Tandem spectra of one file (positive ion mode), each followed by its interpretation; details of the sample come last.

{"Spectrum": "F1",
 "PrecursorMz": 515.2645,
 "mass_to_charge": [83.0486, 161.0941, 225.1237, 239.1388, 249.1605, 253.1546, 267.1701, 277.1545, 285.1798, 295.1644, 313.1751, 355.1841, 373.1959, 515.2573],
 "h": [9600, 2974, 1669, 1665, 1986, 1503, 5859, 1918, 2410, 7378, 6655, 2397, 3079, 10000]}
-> Tentative composition C29H39O8+. This spectrum alone may not be enough to confirm it. Much of the strong signal is not assigned to this ion. RT 442 s.

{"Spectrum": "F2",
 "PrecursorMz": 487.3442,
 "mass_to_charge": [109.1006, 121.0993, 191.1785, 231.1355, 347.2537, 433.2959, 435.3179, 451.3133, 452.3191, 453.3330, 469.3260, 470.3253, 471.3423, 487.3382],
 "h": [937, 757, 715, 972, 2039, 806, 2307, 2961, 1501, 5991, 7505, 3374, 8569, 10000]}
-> Ion formula C30H47O5+; adduct and structure open. A better scan would help confirm this. RT 416 s.

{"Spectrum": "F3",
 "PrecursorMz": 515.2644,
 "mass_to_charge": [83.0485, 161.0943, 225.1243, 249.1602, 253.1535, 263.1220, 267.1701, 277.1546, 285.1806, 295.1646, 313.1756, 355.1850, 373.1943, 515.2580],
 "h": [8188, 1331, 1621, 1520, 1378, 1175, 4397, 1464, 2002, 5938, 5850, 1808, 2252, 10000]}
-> Tentative composition C29H39O8+. This spectrum alone may not be enough to confirm it. RT 442 s.

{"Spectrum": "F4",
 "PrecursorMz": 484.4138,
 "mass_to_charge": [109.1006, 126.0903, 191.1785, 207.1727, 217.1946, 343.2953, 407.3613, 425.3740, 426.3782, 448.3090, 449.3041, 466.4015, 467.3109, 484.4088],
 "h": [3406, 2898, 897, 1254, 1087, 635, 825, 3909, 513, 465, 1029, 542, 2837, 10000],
 "annotation": ["C8H13+", "C7H12NO+", "", "C14H23O+", "C16H25+", "C24H39O+ loss of C8H15NO", "", "C30H49O+ loss of C2H5NO", "", "", "", "C32H52NO+ loss of H2O", "", "C32H54NO2+ (precursor)"]}
-> Ion C32H54NO2+, likely [M+H]+ of C32H53NO2; structure open. RT 413 s.

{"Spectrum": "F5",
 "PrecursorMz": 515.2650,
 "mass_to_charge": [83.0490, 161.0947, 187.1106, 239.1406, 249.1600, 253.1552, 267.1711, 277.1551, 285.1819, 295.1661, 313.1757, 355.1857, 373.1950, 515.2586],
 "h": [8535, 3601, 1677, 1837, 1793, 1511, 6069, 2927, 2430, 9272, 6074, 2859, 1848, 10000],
 "annotation": ["C5H7O+", "C11H13O+", "C13H15O+", "C17H19O+", "", "C18H21O+", "C19H23O+", "C20H21O+", "C19H25O2+", "C20H23O2+", "C20H25O3+", "C22H27O4+ loss of C7H12O4", "", "C29H39O8+ (precursor)"]}
-> Tentative composition C29H39O8+. Likely class: Prenol lipids. RT 423 s.

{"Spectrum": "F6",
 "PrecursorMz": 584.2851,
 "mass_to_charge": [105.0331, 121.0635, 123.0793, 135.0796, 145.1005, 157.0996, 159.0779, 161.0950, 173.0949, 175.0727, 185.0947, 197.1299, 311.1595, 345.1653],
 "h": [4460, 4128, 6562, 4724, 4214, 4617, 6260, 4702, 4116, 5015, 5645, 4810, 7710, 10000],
 "annotation": ["C7H5O+", "C8H9O+", "C8H11O+", "C9H11O+", "C11H13+", "C12H13+", "", "C11H13O+", "C12H13O+", "", "C13H13O+", "C15H17+", "", "C20H25O5+"]}
-> Tentative composition C32H42NO9+. RT 422 s.

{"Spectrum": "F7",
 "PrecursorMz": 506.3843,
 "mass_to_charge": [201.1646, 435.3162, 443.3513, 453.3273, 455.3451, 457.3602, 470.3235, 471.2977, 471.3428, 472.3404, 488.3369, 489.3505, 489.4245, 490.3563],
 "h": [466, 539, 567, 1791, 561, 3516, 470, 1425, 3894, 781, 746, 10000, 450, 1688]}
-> Tentative composition C30H52NO5+. A better scan would help confirm this. RT 448 s.

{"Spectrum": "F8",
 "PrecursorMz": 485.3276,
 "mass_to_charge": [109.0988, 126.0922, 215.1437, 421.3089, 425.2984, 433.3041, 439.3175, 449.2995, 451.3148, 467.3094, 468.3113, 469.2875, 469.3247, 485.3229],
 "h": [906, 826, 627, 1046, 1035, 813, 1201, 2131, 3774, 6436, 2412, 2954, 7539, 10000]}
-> Ion formula C30H45O5+; adduct and structure open. RT 418 s.

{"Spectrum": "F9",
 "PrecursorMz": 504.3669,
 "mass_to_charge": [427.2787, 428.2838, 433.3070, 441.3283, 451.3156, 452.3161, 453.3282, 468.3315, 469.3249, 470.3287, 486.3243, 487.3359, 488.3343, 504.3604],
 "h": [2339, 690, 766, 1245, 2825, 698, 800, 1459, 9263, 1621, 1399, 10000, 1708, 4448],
 "annotation": ["C27H39O4+ loss of C3H11NO", "", "C30H41O2+ loss of H9NO3", "", "C30H43O3+ loss of 2 H2O + NH3", "", "", "", "C30H45O4+ loss of H2O + NH3", "", "", "C30H47O5+ loss of NH3", "C29H46NO5+ loss of CH4", ""]}
-> Ion C30H50NO5+, likely [M+NH4]+ of C30H46O5; structure open. A better scan would help confirm this. RT 434 s.

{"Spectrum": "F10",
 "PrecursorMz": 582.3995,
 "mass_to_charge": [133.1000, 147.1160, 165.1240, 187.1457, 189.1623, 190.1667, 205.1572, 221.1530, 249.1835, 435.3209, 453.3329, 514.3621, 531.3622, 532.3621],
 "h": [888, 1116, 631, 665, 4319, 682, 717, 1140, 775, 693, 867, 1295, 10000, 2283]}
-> Ion formula C32H56NO8+; adduct and structure open. RT 411 s.

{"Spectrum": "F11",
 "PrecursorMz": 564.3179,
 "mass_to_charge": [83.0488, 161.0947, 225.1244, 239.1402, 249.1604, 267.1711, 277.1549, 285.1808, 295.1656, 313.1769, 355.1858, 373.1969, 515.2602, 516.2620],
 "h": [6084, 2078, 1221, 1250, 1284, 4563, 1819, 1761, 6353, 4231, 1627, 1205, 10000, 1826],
 "annotation": ["C5H7O+", "C11H13O+", "C16H17O+", "C17H19O+", "C19H21+", "C19H23O+", "C20H21O+", "", "C20H23O2+", "C20H25O3+", "C22H27O4+", "C22H29O5+ loss of C8H17NO4", "C29H39O8+ loss of CH7NO", ""]}
-> Ion C30H46NO9+, likely [M+NH4]+ of C30H42O9; structure open. Likely class: Prenol lipids. RT 424 s.
Structure candidates for C30H42O9 [M+NH4]+, most likely first: CC=C(C)C(=O)OC1C(C)=CC23OC2(CC(C)C3OC(C)=O)C(=O)C(C)C(OC(C)=O)C2C(C1OC)C2(C)C (15%); CC=C(C)C(=O)OC1C(C)C(=O)C23CC(C)C(OC(C)=O)C2(C=C(C)C(OC(C)=O)C(OC)C2C1C2(C)C)O3 (in silico) (4%); something else (81%)

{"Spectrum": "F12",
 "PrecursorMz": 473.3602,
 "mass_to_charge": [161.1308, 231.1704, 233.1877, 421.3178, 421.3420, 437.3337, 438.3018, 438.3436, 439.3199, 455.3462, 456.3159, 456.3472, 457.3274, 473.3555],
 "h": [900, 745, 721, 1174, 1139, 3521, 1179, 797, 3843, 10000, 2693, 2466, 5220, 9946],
 "annotation": ["", "", "C16H25O+", "", "", "", "", "", "C29H43O3+ loss of CH6O", "C30H47O3+ loss of H2O", "", "", "C29H45O4+ loss of CH4", ""]}
-> Tentative composition C30H49O4+. RT 421 s.

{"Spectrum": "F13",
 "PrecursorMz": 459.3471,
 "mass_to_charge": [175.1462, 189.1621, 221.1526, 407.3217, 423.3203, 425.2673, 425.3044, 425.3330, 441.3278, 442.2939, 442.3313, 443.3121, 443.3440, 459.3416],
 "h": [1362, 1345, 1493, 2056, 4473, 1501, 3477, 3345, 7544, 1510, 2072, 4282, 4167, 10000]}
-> Tentative composition C29H47O4+. Another ion of the same compound would help confirm this. RT 412 s.

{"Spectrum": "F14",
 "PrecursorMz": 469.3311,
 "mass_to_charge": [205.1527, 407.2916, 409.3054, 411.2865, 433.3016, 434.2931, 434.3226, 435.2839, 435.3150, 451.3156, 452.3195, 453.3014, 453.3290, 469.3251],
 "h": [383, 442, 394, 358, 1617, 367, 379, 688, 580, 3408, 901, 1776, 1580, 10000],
 "annotation": ["", "C28H39O2+ loss of C2H6O2", "C28H41O2+ loss of C2H4O2", "C27H39O3+ loss of C3H6O", "", "", "", "C29H39O3+ loss of CH6O", "", "C30H43O3+ loss of H2O", "", "C29H41O4+ loss of CH4", "", "C30H45O4+ (precursor)"]}
-> Tentative composition C30H45O4+. RT 421 s.

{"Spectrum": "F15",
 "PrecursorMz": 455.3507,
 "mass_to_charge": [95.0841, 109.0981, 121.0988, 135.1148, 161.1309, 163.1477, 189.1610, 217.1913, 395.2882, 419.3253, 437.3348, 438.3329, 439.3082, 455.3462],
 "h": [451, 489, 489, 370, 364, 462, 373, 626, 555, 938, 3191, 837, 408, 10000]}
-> Ion formula C30H47O3+; adduct and structure open. RT 437 s.

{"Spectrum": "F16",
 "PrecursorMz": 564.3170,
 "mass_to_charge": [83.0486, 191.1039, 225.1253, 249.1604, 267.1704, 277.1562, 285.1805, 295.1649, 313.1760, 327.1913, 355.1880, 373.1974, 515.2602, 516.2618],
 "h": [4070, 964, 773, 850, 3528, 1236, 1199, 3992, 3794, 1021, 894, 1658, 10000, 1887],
 "annotation": ["C5H7O+", "", "C16H17O+", "C19H21+", "", "C20H21O+", "", "", "C20H25O3+", "C21H27O3+", "C22H27O4+", "C22H29O5+ loss of C8H17NO4", "C29H39O8+ loss of CH7NO", ""]}
-> Tentative composition C30H46NO9+. RT 416 s.

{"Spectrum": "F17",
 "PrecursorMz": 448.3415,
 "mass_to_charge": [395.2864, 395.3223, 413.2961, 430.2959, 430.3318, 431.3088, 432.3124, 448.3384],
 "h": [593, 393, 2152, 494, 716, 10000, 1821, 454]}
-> Ion C27H46NO4+, likely [M+NH4]+ of C27H42O4; structure open. RT 438 s.

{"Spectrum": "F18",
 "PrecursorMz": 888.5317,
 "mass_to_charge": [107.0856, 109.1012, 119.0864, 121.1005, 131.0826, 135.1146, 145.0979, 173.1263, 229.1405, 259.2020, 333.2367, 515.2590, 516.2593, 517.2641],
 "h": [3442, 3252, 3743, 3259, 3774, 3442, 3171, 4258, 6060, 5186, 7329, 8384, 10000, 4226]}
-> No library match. No confident formula. RT 425 s.

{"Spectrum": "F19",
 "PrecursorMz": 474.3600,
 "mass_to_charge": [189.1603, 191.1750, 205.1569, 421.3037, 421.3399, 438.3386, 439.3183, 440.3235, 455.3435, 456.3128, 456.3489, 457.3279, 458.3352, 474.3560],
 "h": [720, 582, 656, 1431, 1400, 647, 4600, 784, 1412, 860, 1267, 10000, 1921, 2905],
 "annotation": ["", "", "C14H21O+", "", "", "C29H44NO2+ loss of 2 H2O", "C29H43O3+ loss of H2O + NH3", "", "", "", "C29H46NO3+ loss of H2O", "C29H45O4+ loss of NH3", "", "C29H48NO4+ (precursor)"]}
-> Tentative composition C29H48NO4+. RT 418 s.

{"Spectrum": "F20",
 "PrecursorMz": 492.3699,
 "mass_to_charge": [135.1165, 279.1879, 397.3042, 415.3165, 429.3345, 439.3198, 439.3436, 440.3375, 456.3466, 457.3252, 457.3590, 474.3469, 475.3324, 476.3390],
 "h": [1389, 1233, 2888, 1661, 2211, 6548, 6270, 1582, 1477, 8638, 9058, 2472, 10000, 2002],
 "annotation": ["", "", "", "C27H43O3+ loss of C2H7NO2", "C28H45O3+ loss of CH5NO2", "C29H43O3+ loss of 2 H2O + NH3", "", "C25H46NO5+ loss of C4H4", "C29H46NO3+ loss of 2 H2O", "C29H45O4+ loss of H2O + NH3", "", "", "", "C28H46NO5+ loss of CH4"]}
-> Tentative composition C29H50NO5+. A better scan would help confirm this. RT 449 s.

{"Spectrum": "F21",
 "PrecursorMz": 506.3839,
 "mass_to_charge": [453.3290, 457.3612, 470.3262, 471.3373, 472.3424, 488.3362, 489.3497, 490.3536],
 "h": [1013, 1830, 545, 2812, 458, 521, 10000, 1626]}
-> Ion C30H52NO5+, likely [M+NH4]+ of C30H48O5; structure open. RT 450 s.

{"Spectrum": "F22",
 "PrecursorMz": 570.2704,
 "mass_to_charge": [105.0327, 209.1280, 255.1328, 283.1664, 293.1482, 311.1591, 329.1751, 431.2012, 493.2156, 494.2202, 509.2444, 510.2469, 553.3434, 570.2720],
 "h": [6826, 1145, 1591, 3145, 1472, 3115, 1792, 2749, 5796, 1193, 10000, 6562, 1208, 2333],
 "annotation": ["C7H5O+", "", "", "C19H23O2+", "", "", "C20H25O4+", "C24H31O7+ loss of C7H9NO2", "C29H33O7+ loss of C2H7NO2", "", "", "C29H36NO7+ loss of C2H4O2", "", "C31H40NO9+ (precursor)"]}
-> Ion formula C31H40NO9+; adduct and structure open. A better scan would help confirm this. RT 428 s.

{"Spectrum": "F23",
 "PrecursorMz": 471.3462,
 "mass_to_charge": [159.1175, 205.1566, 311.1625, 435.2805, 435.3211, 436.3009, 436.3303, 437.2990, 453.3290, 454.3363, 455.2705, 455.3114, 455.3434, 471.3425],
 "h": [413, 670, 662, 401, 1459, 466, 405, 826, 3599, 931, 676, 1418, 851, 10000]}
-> Tentative composition C30H47O4+. RT 426 s.

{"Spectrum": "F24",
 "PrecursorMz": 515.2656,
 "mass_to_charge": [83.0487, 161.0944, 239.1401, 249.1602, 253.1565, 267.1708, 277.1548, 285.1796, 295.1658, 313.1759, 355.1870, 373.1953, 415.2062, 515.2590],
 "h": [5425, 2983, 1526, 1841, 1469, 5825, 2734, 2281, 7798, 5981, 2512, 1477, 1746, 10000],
 "annotation": ["C5H7O+", "C11H13O+", "C17H19O+", "", "C18H21O+", "C19H23O+", "C20H21O+", "", "C20H23O2+", "C20H25O3+", "C22H27O4+ loss of C7H12O4", "", "C24H31O6+ loss of C5H8O2", "C29H39O8+ (precursor)"]}
-> Tentative composition C29H39O8+. RT 424 s.

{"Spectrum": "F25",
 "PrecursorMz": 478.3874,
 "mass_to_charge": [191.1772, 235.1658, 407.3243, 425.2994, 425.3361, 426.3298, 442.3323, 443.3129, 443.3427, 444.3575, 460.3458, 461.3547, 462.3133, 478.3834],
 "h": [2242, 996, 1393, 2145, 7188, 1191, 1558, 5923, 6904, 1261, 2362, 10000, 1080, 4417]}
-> Tentative composition C29H52NO4+. RT 420 s.

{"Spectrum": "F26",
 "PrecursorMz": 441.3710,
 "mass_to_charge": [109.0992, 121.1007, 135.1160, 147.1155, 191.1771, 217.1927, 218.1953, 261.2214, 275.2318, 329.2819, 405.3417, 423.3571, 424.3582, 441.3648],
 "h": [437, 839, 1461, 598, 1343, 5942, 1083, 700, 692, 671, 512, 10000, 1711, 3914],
 "annotation": ["C8H13+", "", "", "C11H15+", "", "C16H25+", "", "C18H29O+ loss of C12H20O", "", "C23H37O+ loss of C7H12O", "", "C30H47O+ loss of H2O", "", ""]}
-> Ion C30H49O2+, likely [M+H]+ of C30H48O2; structure open. RT 445 s.

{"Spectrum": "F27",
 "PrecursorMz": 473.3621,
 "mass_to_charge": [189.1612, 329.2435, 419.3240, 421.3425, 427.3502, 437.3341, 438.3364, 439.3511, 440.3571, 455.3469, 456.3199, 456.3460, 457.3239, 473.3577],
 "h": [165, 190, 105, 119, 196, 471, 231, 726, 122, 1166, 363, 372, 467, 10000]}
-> Ion formula C30H49O4+; adduct and structure open. A better scan would help confirm this. RT 435 s.

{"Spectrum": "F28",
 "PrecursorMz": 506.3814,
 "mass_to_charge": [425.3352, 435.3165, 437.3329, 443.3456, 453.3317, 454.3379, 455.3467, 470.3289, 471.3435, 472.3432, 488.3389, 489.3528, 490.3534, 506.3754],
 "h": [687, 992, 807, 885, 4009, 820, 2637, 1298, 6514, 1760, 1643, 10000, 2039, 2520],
 "annotation": ["", "", "", "", "C30H45O3+ loss of 2 H2O + NH3", "", "", "", "C30H47O4+ loss of H2O + NH3", "C29H46NO4+ loss of CH6O", "", "C30H49O5+ loss of NH3", "", ""]}
-> Tentative composition C30H52NO5+. RT 418 s.

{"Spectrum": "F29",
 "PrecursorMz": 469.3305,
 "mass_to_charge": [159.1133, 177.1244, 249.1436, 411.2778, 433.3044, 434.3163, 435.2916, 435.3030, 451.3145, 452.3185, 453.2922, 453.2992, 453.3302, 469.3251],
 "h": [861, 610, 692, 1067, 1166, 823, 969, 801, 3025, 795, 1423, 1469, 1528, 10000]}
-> Ion formula C30H45O4+; adduct and structure open. A better scan would help confirm this. RT 448 s.

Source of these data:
Source given for the study: eudicotyledons
Acquired on: Maxis II q-TOF
Preparation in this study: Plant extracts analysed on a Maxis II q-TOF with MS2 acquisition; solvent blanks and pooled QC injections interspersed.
Study: Various plant parts
Keywords: Euphorbia, LC-MS
